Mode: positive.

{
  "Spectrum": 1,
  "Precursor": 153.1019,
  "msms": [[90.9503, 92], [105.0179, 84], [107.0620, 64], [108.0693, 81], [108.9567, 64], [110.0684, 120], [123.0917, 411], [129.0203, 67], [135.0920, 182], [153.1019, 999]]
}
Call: Likely formula C8H12N2O ([M+H]+, ion C8H13N2O+). Eluted at 676 s.
Possible structures for C8H12N2O [M+H]+ (probability): CCc1cnc(CCO)cn1 (in silico) 0.04; Cc1cnc(CCO)c(C)n1 (in silico) 0.03; CCc1cncc(CCO)n1 (in silico) 0.03; none of these 0.90
Peaks: 123.0917: C7H11N2+ (CH2O lost); 135.0920: C8H11N2+ (H2O lost); 153.1019: precursor

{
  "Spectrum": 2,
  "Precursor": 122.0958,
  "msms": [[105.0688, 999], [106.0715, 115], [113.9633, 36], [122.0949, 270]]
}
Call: Ion formula C8H12N+; adduct and structure open. Likely class: Benzene and substituted derivatives. A better scan would help confirm this. Eluted at 683 s.
Peaks: 105.0688: C8H9+ (NH3 lost); 122.0949: precursor

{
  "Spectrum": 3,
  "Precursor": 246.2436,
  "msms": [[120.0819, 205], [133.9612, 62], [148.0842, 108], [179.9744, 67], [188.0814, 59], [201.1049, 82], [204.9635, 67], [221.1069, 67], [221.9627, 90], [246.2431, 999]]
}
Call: Tentative composition C14H32NO2+. A better scan would help confirm this. Eluted at 684 s.

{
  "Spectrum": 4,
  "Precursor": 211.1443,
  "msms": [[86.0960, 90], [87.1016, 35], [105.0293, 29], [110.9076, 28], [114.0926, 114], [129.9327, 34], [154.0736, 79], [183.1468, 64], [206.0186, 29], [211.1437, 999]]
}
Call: [M+H]+ of C11H18N2O2; a weak lead is Cyclo(proline-leucine), CC(C)CC1NC(=O)C2CCCN2C1=O or something close to it. Eluted at 685 s.

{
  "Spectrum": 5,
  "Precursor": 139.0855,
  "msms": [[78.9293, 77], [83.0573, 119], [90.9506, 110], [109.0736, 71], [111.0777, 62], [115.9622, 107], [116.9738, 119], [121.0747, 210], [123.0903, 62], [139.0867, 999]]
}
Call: Tentative composition C7H11N2O+. A better scan would help confirm this. Eluted at 689 s.

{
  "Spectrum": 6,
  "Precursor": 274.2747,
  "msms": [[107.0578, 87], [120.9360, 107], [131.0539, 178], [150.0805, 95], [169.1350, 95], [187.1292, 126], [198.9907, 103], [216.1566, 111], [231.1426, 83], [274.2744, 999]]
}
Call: Ion formula C16H36NO2+; adduct and structure open. A better scan would help confirm this. Eluted at 691 s.

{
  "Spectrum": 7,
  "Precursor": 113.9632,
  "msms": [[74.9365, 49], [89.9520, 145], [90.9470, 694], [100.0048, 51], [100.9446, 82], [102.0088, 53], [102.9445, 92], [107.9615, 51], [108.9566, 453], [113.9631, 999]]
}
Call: Likely inorganic or metal-containing ion. Eluted at 692 s.

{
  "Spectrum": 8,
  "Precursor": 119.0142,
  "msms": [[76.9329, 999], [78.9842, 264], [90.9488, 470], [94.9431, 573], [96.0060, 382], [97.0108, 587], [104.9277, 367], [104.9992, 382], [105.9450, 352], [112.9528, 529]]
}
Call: Likely inorganic or metal-containing ion. A better scan would help confirm this. Eluted at 692 s.

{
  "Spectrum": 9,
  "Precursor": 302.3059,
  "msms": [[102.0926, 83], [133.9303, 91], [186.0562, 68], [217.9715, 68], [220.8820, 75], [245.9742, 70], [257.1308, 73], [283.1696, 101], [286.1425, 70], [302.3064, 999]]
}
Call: Tentative composition C18H40NO2+. A better scan would help confirm this. Eluted at 694 s.

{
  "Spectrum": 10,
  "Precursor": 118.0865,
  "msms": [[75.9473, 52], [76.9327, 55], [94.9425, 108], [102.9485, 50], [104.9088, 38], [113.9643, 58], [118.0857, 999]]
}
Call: Tentative composition C5H12NO2+. Eluted at 698 s.

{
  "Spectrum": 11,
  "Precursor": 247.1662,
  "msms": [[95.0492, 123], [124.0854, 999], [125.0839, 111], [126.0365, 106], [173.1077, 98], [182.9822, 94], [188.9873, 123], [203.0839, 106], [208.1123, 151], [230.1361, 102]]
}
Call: Ion formula C12H19N6+; adduct and structure open. A better scan would help confirm this. Eluted at 714 s.
Peaks: 124.0854: C6H10N3+

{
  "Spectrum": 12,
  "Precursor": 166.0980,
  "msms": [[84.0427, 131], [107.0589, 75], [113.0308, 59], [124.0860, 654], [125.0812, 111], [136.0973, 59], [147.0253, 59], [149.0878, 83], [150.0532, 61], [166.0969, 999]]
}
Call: Likely formula C8H11N3O ([M+H]+, ion C8H12N3O+). A better scan would help confirm this. Eluted at 714 s.
Possible structures for C8H11N3O [M+H]+ (probability): N-(2,5-dimethylpyrimidin-4-yl)acetamide, CC(=O)Nc1nc(C)ncc1C (in silico) 0.08; CC(=O)Nc1cnc(C)nc1C (in silico) 0.04; CC(=O)Nc1nc(C)cnc1C (in silico) 0.03; none of these 0.85
Peaks: 84.0427: C4H6NO+ (C4H6N2 lost); 107.0589: C6H7N2+ (C2H5NO lost); 124.0860: C6H10N3+ (C2H2O lost); 166.0969: precursor

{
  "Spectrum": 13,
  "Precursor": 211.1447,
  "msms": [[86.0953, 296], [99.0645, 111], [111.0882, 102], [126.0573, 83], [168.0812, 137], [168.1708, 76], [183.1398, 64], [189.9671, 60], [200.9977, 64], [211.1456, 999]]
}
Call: Ion formula C11H19N2O2+; adduct and structure open. A better scan would help confirm this. Eluted at 718 s.

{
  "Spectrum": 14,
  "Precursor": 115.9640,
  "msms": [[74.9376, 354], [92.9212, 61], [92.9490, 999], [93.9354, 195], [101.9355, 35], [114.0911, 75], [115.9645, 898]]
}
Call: Likely inorganic or metal-containing ion. A better scan would help confirm this. Eluted at 719 s.

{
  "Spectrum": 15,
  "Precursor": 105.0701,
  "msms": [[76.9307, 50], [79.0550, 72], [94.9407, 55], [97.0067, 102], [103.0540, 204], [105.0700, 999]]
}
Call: Ion formula C8H9+; adduct and structure open. A better scan would help confirm this. Eluted at 723 s.

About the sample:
Organism listed for the study: Escherichia coli
Acquired on: maXis 4G
Study design: Bacterial community cultures and isolates grown from American Gut stool swabs dominated by bloom organisms (mostly E. coli) were profiled by LC-MS of supernatants. The study asks which molecules overlap between cultured blooms and stool samples.
Sample: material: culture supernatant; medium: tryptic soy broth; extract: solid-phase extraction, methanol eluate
Study: AMG Bloom Attack
Accession: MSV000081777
